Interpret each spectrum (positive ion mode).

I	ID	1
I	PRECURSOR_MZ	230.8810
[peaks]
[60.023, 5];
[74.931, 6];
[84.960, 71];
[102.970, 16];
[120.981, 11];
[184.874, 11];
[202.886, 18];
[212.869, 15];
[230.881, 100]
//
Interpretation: Reads as inorganic or metal-containing ion. (p = 0.80). Retention 0.5 min.

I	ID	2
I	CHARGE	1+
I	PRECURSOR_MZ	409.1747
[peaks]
[59.889, 5];
[79.097, 6];
[119.100, 7];
[135.127, 6];
[137.069, 13] "C5H10N2NaO+";
[138.021, 11];
[156.032, 12];
[301.009, 6];
[409.175, 100] "precursor"
//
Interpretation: Best ion formula, uncertain: C21H26N2NaO5+. This ion alone may not settle the call. (p = 0.62). Retention 5.5 min.

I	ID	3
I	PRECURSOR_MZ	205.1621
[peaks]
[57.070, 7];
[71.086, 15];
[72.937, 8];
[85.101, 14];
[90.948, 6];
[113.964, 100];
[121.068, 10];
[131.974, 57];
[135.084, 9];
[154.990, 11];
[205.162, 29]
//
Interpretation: Best ion formula, uncertain: C11H25OS+. This spectrum alone may not be enough to confirm it. Much of the strong signal is not assigned to this ion. Retention 5.3 min.

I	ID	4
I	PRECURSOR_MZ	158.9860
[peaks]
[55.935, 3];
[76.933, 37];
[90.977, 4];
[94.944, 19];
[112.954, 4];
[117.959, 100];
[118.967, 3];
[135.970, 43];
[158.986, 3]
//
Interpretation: Reads as inorganic or metal-containing ion. (p = 0.80). Retention 12.0 min.

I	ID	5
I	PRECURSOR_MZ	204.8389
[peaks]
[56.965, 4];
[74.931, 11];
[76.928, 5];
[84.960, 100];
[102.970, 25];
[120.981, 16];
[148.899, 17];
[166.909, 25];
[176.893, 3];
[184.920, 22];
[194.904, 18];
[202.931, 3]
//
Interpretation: Reads as inorganic or metal-containing ion. (p = 0.65). Retention 0.5 min.

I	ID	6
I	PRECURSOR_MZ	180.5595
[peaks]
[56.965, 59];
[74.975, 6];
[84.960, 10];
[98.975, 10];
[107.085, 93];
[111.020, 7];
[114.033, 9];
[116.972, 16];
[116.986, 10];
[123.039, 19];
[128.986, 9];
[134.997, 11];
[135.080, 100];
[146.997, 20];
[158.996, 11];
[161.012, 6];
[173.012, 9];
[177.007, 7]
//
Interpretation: Unassigned. Retention 5.8 min.

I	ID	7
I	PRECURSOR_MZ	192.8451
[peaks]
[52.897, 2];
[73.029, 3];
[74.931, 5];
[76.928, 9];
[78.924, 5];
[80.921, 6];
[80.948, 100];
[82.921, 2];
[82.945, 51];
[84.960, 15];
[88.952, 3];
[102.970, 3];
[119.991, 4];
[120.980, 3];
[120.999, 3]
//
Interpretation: Reads as inorganic or metal-containing ion. (p = 0.80). Retention 0.4 min.

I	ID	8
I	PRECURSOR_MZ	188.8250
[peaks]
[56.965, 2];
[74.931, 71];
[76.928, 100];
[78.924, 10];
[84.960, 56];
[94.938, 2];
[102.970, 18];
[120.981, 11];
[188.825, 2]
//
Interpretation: Reads as inorganic or metal-containing ion. (p = 0.80). Retention 0.4 min.

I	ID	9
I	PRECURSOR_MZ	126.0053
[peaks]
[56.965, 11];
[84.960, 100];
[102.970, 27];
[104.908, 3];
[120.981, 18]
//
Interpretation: Reads as inorganic or metal-containing ion. (p = 0.80). Retention 0.5 min.

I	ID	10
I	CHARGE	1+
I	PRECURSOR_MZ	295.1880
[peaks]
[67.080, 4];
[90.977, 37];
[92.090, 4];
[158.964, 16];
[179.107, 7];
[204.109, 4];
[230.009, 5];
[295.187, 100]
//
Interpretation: Composition C15H28NaO4+; not identified further. This ion alone may not settle the call. Retention 7.0 min.

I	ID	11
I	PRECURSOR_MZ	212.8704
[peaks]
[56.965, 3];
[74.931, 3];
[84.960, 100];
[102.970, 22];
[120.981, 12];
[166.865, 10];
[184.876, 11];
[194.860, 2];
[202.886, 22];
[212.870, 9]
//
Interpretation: Reads as inorganic or metal-containing ion. (p = 0.80). Retention 0.4 min.

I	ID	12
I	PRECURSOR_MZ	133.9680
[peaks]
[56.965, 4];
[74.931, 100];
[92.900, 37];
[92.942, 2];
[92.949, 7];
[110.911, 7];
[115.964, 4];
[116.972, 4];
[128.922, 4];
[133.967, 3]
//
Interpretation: Reads as inorganic or metal-containing ion. (p = 0.65). Retention 0.5 min.

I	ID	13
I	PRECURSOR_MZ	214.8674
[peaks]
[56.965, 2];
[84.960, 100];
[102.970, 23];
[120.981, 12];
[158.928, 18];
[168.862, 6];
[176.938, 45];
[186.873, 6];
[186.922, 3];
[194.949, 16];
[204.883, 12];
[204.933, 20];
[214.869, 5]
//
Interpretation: Reads as inorganic or metal-containing ion. (p = 0.80). Retention 0.4 min.

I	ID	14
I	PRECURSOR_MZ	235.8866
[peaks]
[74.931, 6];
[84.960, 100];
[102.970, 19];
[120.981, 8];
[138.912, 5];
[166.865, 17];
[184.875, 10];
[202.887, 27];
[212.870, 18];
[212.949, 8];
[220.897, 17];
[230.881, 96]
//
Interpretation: Reads as inorganic or metal-containing ion. (p = 0.80). Retention 0.4 min.

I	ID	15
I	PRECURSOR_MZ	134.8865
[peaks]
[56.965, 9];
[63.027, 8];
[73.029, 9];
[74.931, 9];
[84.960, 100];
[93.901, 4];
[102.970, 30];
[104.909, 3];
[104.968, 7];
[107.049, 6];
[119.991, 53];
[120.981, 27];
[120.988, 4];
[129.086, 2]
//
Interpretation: Reads as inorganic or metal-containing ion. (p = 0.80). Retention 0.4 min.

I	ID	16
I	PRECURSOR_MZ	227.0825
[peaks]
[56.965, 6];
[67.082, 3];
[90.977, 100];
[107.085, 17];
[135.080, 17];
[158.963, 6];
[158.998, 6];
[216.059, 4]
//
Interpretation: Low-mass fragments fit 135.080 C9H11O+, 107.085 C8H11+. Retention 5.5 min.

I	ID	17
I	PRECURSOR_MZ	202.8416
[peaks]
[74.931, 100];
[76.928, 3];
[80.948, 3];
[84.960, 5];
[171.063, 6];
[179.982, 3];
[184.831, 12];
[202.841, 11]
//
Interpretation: Reads as inorganic or metal-containing ion. (p = 0.65). Retention 0.5 min.

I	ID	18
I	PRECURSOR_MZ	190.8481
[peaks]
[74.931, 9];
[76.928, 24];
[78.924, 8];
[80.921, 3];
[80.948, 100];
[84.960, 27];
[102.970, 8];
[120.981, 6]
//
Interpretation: Reads as inorganic or metal-containing ion. (p = 0.80). Retention 0.4 min.

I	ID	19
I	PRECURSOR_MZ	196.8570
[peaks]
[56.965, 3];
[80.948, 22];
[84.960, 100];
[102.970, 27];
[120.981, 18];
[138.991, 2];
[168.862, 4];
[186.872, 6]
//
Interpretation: Reads as inorganic or metal-containing ion. (p = 0.80). Retention 0.4 min.

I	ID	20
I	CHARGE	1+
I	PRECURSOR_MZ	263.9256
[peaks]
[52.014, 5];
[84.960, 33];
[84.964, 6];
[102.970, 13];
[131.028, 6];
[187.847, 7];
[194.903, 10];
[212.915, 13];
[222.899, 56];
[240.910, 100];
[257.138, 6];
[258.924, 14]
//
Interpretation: Reads as inorganic or metal-containing ion. (p = 0.80). Retention 0.5 min.

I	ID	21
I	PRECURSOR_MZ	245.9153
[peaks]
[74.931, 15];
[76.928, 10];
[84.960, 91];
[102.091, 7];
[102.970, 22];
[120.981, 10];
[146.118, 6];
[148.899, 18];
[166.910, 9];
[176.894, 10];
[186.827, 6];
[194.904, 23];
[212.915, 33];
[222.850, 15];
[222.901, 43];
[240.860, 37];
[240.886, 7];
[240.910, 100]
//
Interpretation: Reads as inorganic or metal-containing ion. (p = 0.80). Retention 0.4 min.

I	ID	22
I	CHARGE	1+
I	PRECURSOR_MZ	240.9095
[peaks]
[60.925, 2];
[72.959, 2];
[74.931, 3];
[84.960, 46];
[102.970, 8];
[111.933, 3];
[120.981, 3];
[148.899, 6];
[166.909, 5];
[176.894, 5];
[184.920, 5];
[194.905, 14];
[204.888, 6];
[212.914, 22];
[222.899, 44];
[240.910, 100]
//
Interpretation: Reads as inorganic or metal-containing ion. (p = 0.80). Retention 0.5 min.

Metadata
Source given for the study: environmental samples
MS platform: Q Exactive
Method: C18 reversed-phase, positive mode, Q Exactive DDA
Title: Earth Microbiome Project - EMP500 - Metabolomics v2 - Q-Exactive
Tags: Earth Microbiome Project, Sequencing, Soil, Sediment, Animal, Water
